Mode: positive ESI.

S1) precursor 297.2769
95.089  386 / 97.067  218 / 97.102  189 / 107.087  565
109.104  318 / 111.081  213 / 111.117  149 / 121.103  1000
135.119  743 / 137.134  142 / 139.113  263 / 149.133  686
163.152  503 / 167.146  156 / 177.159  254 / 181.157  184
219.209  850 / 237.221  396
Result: A weak lead: FA 16:1 ester of isopropanol, C19H36O2, [M+H]+. Confidence 0.55. RT 8.3 min.
Peak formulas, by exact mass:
- 97.102 C7H13+
- 107.087 C8H11+
- 111.081 C7H11O+
- 111.117 C8H15+
- 121.103 C9H13+
- 137.134 C10H17+
- 139.113 C9H15O+
- 149.133 C11H17+
- 181.157 C12H21O+
- 237.221 C16H29O+

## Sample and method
Source given for the study: animalia
Mass spectrometer: maXis
Preparation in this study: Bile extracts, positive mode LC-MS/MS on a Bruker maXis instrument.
Method: positive mode LC-MS/MS, maXis
Material: bile
Data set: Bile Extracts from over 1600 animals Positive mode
Keywords: Bile Acids, Animals, Bile Salts
